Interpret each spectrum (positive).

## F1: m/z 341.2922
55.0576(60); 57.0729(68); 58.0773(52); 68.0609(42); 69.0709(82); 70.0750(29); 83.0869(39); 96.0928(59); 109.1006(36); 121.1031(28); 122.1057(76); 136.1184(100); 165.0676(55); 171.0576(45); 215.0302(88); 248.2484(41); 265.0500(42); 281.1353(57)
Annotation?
Low-mass fragments fit 83.0869 C6H11+, 69.0709 C5H9+. tR 459 s.

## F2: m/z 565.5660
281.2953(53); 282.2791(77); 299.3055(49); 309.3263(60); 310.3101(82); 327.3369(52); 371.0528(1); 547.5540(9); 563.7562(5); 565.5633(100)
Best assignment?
Ranked ion formulas (unconfirmed): C36H73N2O2+ (94% of fragment height). Top candidate: [M+H]+ of C36H72N2O2. Under C36H73N2O2+: fragments: 547.5540 C36H71N2O+, 327.3369 C20H43N2O+, 310.3101 C20H40NO+, 309.3263 C20H41N2+, 299.3055 C18H39N2O+, 282.2791 C18H36NO+, 281.2953 C18H37N2+. tR 462 s.

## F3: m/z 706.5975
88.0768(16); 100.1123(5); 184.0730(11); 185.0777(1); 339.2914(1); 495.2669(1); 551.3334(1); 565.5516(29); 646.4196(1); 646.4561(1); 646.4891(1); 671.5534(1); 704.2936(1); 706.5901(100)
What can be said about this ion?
Low-mass fragments fit 100.1123 C6H14N+, 88.0768 C4H10NO+. tR 468 s.

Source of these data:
Sample origin: Homo sapiens
Sample: material: cultured liver cells; method: positive mode QTOF; strain: Huh-7
Study: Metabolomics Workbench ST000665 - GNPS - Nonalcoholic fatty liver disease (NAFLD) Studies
